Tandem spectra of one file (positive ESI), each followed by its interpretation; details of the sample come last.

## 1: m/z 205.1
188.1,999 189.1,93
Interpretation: Ion formula probably C11H13N2O2+. Eluted at 18.7 min. CE 35.

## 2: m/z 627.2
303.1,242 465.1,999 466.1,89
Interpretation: Ion formula probably C27H31O17+. Eluted at 18.9 min. CE 35.

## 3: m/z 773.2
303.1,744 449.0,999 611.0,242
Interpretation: Ion formula probably C33H41O21+. A better scan would help confirm this. Eluted at 19.4 min. CE 35.

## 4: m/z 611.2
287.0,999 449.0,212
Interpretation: Ion formula probably C27H31O16+. A better scan would help confirm this. Eluted at 23.3 min. CE 35.

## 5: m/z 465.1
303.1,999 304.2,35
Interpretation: Ion formula probably C21H21O12+. Possibly formed in the source. Eluted at 25.2 min. CE 35.

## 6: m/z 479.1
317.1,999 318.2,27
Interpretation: The ion is C22H23O12+. A better scan would help confirm this. Eluted at 25.9 min. CE 35.

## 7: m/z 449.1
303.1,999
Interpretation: Ion formula probably C21H21O11+. Eluted at 26.9 min. CE 35.

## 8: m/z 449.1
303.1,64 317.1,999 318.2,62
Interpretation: Ion formula probably C21H21O11+. A better scan would help confirm this. Eluted at 27.0 min. CE 35.
Structure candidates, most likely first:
- COc1cc(-c2[o+]c3cc(O)cc(O)c3cc2OC2OCC(O)C(O)C2O)cc(O)c1O as [M]+ (21%)
- COc1cc(O)c2c(=O)c(OC3OCC(O)C(O)C3O)c(-c3ccc(O)c(O)c3)oc2c1 as [M+H]+ (3%)
- COc1cc(-c2[o+]c3cc(O)cc(O)c3cc2OC2OC(CO)C(O)C2O)cc(O)c1O as [M]+ (3%)
- not listed (73%)

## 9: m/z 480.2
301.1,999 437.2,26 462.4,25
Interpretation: Ion formula probably C22H26NO11+. A better scan would help confirm this. Eluted at 28.0 min. CE 35.

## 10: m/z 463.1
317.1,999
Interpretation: Ion formula probably C22H23O11+. Another ion of the same compound would help confirm this. Eluted at 28.1 min. CE 35.

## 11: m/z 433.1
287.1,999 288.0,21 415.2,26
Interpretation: Ion formula probably C21H21O10+. Eluted at 28.7 min. CE 35.

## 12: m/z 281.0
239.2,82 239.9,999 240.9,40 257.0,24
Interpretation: Likely inorganic or metal-containing ion. Eluted at 50.2 min. CE 35.

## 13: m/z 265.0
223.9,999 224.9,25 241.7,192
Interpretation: Likely inorganic or metal-containing ion. Eluted at 50.2 min. CE 35.

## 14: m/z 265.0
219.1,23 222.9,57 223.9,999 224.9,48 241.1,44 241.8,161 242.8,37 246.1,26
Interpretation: Likely inorganic or metal-containing ion. Eluted at 50.2 min. CE 35.

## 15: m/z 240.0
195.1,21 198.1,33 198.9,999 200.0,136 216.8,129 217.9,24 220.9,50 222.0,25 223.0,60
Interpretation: Likely inorganic or metal-containing ion. Eluted at 50.3 min. CE 35.

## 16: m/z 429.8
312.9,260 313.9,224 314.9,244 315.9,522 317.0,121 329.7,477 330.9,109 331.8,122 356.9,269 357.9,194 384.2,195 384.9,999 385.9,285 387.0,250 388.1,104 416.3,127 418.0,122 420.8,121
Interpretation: Likely inorganic or metal-containing ion. Eluted at 50.6 min. CE 35.

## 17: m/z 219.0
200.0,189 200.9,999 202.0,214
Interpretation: Likely inorganic or metal-containing ion. Eluted at 50.8 min. CE 35.

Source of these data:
Listed for the study as a whole: Lotus japonicus, blank sample
Instrument: LTQ-FT (Thermo Fisher Scientific)
Run details: ecotype: MG-20; organism: Lotus japonicus; tissue: flower
Study: Lotus japonicus flower metabolite analysis
Repository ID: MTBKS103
